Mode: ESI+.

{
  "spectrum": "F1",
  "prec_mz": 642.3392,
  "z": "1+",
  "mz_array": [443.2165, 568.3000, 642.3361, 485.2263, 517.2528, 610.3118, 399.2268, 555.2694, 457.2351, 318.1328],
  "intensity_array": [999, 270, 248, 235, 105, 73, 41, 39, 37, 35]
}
Formula candidates: C34H48N3O9+ 0.12. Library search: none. Eluted at 7.8 min.

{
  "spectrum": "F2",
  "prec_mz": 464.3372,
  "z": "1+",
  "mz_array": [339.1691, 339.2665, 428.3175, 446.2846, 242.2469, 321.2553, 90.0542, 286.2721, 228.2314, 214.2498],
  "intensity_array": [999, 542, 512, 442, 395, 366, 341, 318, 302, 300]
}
Tentative composition C27H46NO5+. Class: Steroids and steroid derivatives. Eluted at 8.7 min.
Peak assignments: 339.2665 C24H35O+; 321.2553 C24H33+; 286.2721 C17H36NO2+; 242.2469 C15H32NO+; 228.2314 C14H30NO+; 90.0542 C3H8NO2+

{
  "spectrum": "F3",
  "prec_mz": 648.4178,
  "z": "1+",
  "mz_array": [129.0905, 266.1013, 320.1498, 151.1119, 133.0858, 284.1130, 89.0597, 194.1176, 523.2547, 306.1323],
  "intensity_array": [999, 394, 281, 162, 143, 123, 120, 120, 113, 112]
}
Tentative composition C29H62NO14+. Eluted at 6.4 min.
Peak assignments: 306.1323 C16H20NO5+; 266.1013 C13H16NO5+; 194.1176 C11H16NO2+; 151.1119 C10H15O+; 133.0858 C6H13O3+; 129.0905 C7H13O2+; 89.0597 C4H9O2+

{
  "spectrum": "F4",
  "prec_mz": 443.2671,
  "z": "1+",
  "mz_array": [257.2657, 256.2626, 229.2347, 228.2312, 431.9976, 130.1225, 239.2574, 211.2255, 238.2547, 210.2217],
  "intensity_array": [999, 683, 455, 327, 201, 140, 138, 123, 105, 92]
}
Fragments with one fitting formula: 130.1225 C7H16NO+. No confident formula. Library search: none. Eluted at 9.2 min.

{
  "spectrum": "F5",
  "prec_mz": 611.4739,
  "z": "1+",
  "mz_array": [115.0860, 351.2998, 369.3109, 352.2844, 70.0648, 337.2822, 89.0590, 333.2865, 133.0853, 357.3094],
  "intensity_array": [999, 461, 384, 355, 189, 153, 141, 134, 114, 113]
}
Fragments with one fitting formula: 133.0853 C6H13O3+, 115.0860 C5H11N2O+, 89.0590 C4H9O2+, 70.0648 C4H8N+. Possible markers: 70.0648 (proline immonium). No confident formula. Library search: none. Eluted at 10.7 min.

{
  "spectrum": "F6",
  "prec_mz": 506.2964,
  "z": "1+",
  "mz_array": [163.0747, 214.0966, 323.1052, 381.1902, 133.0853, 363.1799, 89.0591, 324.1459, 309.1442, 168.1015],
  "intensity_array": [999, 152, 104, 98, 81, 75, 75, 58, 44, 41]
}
Fragments with one fitting formula: 133.0853 C6H13O3+, 89.0591 C4H9O2+. No confident formula. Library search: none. Eluted at 6.2 min.

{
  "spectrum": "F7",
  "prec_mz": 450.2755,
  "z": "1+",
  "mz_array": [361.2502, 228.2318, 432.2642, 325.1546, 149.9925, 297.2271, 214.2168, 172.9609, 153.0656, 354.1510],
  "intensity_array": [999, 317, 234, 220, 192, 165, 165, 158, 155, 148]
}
Formula candidates: C27H36N3O3+ 0.72. Top candidate: [M+H]+ of C27H35N3O3. If C27H36N3O3+: assigned ions: 432.2642 C27H34N3O2+, 361.2502 C26H33O+, 325.1546 C19H21N2O3+, 153.0656 C7H9N2O2+. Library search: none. Eluted at 9.1 min.

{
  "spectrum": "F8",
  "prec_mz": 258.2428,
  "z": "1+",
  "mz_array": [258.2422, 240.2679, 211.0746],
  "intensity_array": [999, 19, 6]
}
The ion is C15H32NO2+. This scan alone may not settle the call. Eluted at 7.7 min.

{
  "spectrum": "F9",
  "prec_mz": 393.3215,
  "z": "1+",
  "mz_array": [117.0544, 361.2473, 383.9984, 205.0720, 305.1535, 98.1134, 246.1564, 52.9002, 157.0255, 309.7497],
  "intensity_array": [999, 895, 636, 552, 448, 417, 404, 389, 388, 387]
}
The ion is C21H45O6+. This scan alone may not settle the call. Eluted at 9.7 min.

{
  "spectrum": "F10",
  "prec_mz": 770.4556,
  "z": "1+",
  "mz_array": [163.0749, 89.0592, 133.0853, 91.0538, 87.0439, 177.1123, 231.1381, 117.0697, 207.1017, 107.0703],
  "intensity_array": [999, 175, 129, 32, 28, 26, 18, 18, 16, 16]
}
Fragments with one fitting formula: 133.0853 C6H13O3+, 89.0592 C4H9O2+. Possible markers: 89.0592 (polyethylene glycol unit). No confident formula. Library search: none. Eluted at 6.7 min.

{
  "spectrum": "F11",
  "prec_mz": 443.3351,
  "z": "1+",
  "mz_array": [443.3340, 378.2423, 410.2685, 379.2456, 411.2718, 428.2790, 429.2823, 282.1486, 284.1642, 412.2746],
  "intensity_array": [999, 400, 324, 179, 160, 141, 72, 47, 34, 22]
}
The ion is C23H48NaO6+. This ion alone may not settle the call. Some main peaks are unassigned, so the spectrum may be mixed. Eluted at 11.4 min.

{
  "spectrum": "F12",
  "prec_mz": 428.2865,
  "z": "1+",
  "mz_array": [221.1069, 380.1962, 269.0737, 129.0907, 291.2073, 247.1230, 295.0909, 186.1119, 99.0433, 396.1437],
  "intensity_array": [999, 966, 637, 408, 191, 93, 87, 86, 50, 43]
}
The ion is C19H42NO9+. This scan alone may not settle the call. Eluted at 5.9 min.

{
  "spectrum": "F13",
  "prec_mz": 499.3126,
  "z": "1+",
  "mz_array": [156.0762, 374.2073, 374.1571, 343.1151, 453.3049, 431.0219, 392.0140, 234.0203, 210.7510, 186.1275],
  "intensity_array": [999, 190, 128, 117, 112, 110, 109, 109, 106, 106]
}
Tentative composition C23H47O11+. This scan alone may not settle the call. Eluted at 6.2 min.

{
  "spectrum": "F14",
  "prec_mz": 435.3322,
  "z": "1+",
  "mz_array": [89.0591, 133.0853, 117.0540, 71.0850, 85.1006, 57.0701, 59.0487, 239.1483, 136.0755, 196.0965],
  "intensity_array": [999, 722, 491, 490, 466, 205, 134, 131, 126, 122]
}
[M+H]+ of C23H46O7; a weak lead is CCCCCCCCCCCCCOC(=O)COCCOCCOCCOCCO or something close to it. Eluted at 10.5 min.
Peak assignments: 239.1483 C10H23O6+; 133.0853 C6H13O3+; 117.0540 C5H9O3+; 89.0591 C4H9O2+; 85.1006 C6H13+; 71.0850 C5H11+; 59.0487 C3H7O+; 57.0701 C4H9+

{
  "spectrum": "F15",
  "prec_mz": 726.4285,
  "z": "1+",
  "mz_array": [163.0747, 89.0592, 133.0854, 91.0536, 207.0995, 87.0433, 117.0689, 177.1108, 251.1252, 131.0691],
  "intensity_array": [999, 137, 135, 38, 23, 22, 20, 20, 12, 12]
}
Tentative composition C32H65NNaO15+. This ion alone may not settle the call. Eluted at 6.6 min.
Peak assignments: 163.0747 C10H11O2+; 133.0854 C6H13O3+; 89.0592 C4H9O2+

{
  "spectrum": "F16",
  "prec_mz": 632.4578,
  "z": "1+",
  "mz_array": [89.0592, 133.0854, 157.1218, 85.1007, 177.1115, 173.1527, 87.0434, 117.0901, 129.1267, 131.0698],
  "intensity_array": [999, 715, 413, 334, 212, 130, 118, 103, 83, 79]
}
Tentatively CCCCCCCCOCCOCCOCCOCCOCCOCCOCCOCCOCCOCCOCCO (C30H62O12, [M+NH4]+). Class: Organooxygen compounds. Eluted at 7.5 min.
Structure candidates for C30H62O12 [M+NH4]+, most likely first: CCCCCCCCOCCOCCOCCOCCOCCOCCOCCOCCOCCOCCOCCO 55%; something else 45%
Peak assignments: 177.1115 C8H17O4+; 173.1527 C10H21O2+; 157.1218 C9H17O2+; 133.0854 C6H13O3+; 131.0698 C6H11O3+; 129.1267 C8H17O+; 117.0901 C6H13O2+; 89.0592 C4H9O2+; 87.0434 C4H7O2+; 85.1007 C6H13+

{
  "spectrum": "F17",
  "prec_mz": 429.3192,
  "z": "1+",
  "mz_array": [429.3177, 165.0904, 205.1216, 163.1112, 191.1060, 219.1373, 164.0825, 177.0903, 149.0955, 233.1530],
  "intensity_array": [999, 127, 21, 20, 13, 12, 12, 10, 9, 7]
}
Fragments with one fitting formula: 163.1112 C11H15O+, 149.0955 C10H13O+. Formula candidates: C22H46NaO6+ 0.27. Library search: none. Eluted at 13.2 min.

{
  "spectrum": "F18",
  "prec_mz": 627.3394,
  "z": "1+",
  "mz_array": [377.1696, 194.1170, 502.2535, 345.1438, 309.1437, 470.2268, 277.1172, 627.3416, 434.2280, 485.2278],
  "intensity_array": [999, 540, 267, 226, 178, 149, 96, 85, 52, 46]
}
Tentative composition C33H47N4O8+. Eluted at 8.0 min.
Peak assignments: 627.3416 C33H47N4O8+ (precursor); 502.2535 C26H36N3O7+; 485.2278 C26H33N2O7+; 470.2268 C25H32N3O6+; 377.1696 C19H25N2O6+; 345.1438 C18H21N2O5+; 309.1437 C15H21N2O5+; 277.1172 C14H17N2O4+; 194.1170 C11H16NO2+

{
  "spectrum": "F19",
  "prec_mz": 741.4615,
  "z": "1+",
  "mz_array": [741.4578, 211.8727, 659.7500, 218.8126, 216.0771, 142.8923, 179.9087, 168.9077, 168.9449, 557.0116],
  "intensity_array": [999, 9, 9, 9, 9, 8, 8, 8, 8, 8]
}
Tentative composition C34H70NaO15+. This ion alone may not settle the call. Eluted at 7.6 min.

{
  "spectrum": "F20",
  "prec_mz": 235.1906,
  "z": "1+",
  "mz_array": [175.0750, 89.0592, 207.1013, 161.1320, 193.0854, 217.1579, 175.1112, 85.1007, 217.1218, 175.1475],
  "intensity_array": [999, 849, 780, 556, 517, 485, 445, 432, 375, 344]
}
Fragments with one fitting formula: 161.1320 C12H17+, 89.0592 C4H9O2+, 85.1007 C6H13+. Possible markers: 89.0592 (polyethylene glycol unit). No confident formula. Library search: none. Eluted at 6.8 min.

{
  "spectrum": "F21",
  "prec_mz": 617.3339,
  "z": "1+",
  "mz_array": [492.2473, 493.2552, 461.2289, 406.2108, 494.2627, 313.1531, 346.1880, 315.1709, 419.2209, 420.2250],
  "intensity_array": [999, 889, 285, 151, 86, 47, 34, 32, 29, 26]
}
Ion C35H45N4O6+, likely [M+H]+ of C35H44N4O6; structure open. Class: Tetrapyrroles and derivatives. Eluted at 8.5 min.
Structure candidates for C35H44N4O6 [M+H]+, most likely first: CCC1=C(C)C(C=c2[nH]c(=Cc3[nH]c(CC4NC(=O)C(C)=C4CC)c(C)c3CCC(=O)OC)c(CCC(=O)OC)c2C)=NC1=O 30%; CCC1=C(C)C(C=c2[nH]c(=Cc3[nH]c(CC4NC(=O)C(CC)=C4C)c(C)c3CCC(=O)OC)c(CCC(=O)OC)c2C)=NC1=O 6%; CCC1=C(C)C(=O)N=C1C=c1[nH]c(=Cc2[nH]c(CC3NC(=O)C(C)=C3CC)c(C)c2CCC(=O)OC)c(CCC(=O)OC)c1C 4%; something else 60%
Peak assignments: 494.2627 C28H36N3O5+; 492.2473 C28H34N3O5+; 406.2108 C24H28N3O3+; 313.1531 C18H21N2O3+

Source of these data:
Source given for the study: environmental samples
Mass spectrometer: LTQ Orbitrap Elite
Setting: river water (Tijuana River)
Extract: PPL solid-phase extraction
Latitude and longitude as deposited: 32.55 N, 117.08 W
Material: seawater or river water
Site: Tijuana River
Method: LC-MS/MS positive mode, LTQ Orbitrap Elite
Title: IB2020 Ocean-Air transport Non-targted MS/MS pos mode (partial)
